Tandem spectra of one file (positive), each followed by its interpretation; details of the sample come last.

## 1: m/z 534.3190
184.074 | 100 "C5H15NO4P+"; 104.107 | 11 "C5H14NO+"; 518.323 | 5; 125.000 | 5 "C2H6O4P+"; 185.079 | 3; 520.338 | 2; 258.108 | 2; 519.322 | 2
86.098 | 2
Interpretation: Tentatively the lipid PC 18:2 (C26H48NO8P, [M+H]+). (p = 0.63). Elutes at 364 s.

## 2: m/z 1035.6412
184.074 | 100 "C5H15NO4P+"; 518.325 | 58 "C26H49NO7P+"; 519.327 | 17; 540.308 | 12; 1035.636 | 12 "C52H97N2O14P2+ precursor"; 185.076 | 6; 529.250 | 4; 481.238 | 4
500.319 | 3; 520.323 | 3
Interpretation: Probably LPC 18:3, C26H48NO7P, as [2M+H]+. This ion alone may not settle the call. (p = 0.83). Elutes at 386 s.

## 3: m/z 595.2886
335.259 | 100 "C21H35O3+"; 336.262 | 27; 155.011 | 17 "C3H8O5P+"; 261.221 | 10 "C18H29O+"; 121.100 | 7; 173.021 | 6 "C3H10O6P+"; 261.035 | 6; 162.076 | 5
135.115 | 5; 437.191 | 5
Interpretation: Probably LPI 18:3, C27H47O12P, as [M+H]+. (p = 0.76). Elutes at 377 s.

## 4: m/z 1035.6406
518.325 | 100 "C26H49NO7P+"; 519.328 | 28; 184.074 | 18 "C5H15NO4P+"; 1035.640 | 10 "C52H97N2O14P2+ precursor"; 104.108 | 9 "C5H14NO+"; 520.330 | 6; 500.314 | 4 "C26H47NO6P+"; 532.340 | 1
501.318 | 1
Interpretation: Ion formula probably C52H97N2O14P2+. Likely class: Glycerophospholipids. (p = 0.76). Elutes at 391 s.

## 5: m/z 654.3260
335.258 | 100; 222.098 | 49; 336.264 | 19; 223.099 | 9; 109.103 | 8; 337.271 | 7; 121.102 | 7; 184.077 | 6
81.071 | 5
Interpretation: Fragments with one fitting formula: 121.102 C9H13+, 81.071 C6H9+. Formula: undetermined. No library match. Elutes at 373 s.

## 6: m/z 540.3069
481.233 | 100 "C23H39NaO7P+ loss of C3H9N"; 104.108 | 31 "C5H14NO+"; 482.236 | 29; 146.982 | 21 "C2H5NaO4P+"; 540.305 | 13 "C26H48NNaO7P+ precursor"; 335.260 | 13 "C21H35O3+"; 184.074 | 6; 483.240 | 5
86.097 | 5 "C5H12N+"; 471.182 | 3
Interpretation: Ion C26H48NNaO7P+, likely [M+Na]+ of C26H48NO7P; structure open. Likely class: Glycerophospholipids. (p = 0.96). Elutes at 391 s.

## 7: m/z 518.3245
184.074 | 100 "C5H15NO4P+"; 457.234 | 24; 104.107 | 22 "C5H14NO+"; 518.327 | 14 "C26H49NO7P+ precursor"; 458.238 | 8; 86.061 | 7 "C4H8NO+"; 124.999 | 6; 311.258 | 6 "C19H35O3+"
146.984 | 5; 335.259 | 5 "C21H35O3+"
Interpretation: Probably LPC 18:3, C26H48NO7P, as [M+H]+. (p = 0.75). Elutes at 396 s.

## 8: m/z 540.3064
146.982 | 100 "C2H5NaO4P+"; 335.259 | 73; 481.234 | 63 "C23H39NaO7P+ loss of C3H9N"; 184.075 | 36; 540.307 | 24 "C26H48NNaO7P+ precursor"; 482.237 | 19; 336.262 | 18; 538.350 | 10
104.108 | 10 "C5H14NO+"; 357.240 | 9
Interpretation: Tentatively the lipid LPC 18:3 (C26H48NO7P, [M+Na]+). (p = 0.60). Elutes at 385 s.

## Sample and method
Source given for the study: food metagenome
Mass spectrometer: maXis
Method: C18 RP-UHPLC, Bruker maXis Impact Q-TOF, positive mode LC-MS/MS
Extract: ethanol
Material: food and beverage
Data set: Global Foodomics dataset 3500
